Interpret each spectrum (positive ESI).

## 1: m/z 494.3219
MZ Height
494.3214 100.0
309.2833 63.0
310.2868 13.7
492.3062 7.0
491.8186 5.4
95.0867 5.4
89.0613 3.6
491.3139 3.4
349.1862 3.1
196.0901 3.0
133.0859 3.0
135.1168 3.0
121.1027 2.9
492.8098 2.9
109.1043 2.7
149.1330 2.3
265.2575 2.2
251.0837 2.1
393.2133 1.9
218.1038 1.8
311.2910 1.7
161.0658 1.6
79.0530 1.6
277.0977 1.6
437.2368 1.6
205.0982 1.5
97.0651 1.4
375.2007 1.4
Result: By mass alone: 95.0867 C7H11+, 89.0613 C4H9O2+. RT = 8.8 min

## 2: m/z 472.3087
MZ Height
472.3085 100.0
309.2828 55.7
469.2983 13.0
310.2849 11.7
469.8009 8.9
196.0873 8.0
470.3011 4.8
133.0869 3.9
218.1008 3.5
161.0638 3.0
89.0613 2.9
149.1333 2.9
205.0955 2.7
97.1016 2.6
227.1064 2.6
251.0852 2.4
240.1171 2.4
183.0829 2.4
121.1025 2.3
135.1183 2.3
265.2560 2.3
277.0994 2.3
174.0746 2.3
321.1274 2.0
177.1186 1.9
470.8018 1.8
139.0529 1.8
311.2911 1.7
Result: By mass alone: 149.1333 C11H17+, 89.0613 C4H9O2+. RT = 8.8 min

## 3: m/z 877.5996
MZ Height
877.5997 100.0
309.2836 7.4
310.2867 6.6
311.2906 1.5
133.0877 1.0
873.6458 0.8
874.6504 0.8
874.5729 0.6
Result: Best ion formula, uncertain: C48H87NaO10P+. Another ion of the same compound would help confirm this. RT = 8.9 min

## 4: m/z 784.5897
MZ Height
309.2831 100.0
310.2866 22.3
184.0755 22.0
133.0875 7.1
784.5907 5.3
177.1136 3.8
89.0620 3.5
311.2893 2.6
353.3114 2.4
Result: Best ion formula, uncertain: C44H83NO8P+. A better scan would help confirm this. Much of the strong signal is not assigned to this ion. RT = 8.9 min

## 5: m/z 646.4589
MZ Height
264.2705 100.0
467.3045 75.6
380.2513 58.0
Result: Best ion formula, uncertain: C40H65KNO3+. Another ion of the same compound would help confirm this. Estimated probability 0.52. RT = 11.4 min.
Annotated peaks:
m/z 380.2513 C20H39KNO3+
m/z 264.2705 C18H34N+

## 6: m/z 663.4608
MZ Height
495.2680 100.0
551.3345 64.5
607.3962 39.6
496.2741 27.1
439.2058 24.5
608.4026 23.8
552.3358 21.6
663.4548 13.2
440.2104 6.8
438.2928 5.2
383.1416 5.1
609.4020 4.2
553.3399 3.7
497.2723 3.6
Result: [M+H]+ of C42H63O4P; best candidate, uncertain: Tris(2,4-di-tert-butylphenyl)phosphate, CC(C)(C)c1ccc(OP(=O)(Oc2ccc(C(C)(C)C)cc2C(C)(C)C)Oc2ccc(C(C)(C)C)cc2C(C)(C)C)c(C(C)(C)C)c1. A better scan would help confirm this. Estimated probability 0.66. RT = 11.8 min.
Possible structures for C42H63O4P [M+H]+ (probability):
Tris(2,4-di-tert-butylphenyl)phosphate, CC(C)(C)c1ccc(OP(=O)(Oc2ccc(C(C)(C)C)cc2C(C)(C)C)Oc2ccc(C(C)(C)C)cc2C(C)(C)C)c(C(C)(C)C)c1 (0.66)
none of these (0.34)
Annotated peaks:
m/z 663.4548 C42H64O4P+ precursor
m/z 607.3962 C38H56O4P+ (C4H8 lost)
m/z 495.2680 C30H40O4P+
m/z 439.2058 C26H32O4P+
m/z 383.1416 C22H24O4P+

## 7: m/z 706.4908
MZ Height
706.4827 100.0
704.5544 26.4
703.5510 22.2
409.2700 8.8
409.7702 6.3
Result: Best ion formula, uncertain: C37H71NO9P+. What was isolated is the M+2 isotope of that ion. RT = 12.3 min

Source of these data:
Source given for the study: food metagenome
Mass spectrometer: maXis
Food category: food_source_complex
Method: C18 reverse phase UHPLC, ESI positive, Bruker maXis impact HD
Material: Burrito_with_beans_meatless
Extract: ethanol-water (19:1)
Setting: solid material, frozen
Dataset: GFOP - Food - Beverage - Data set 1
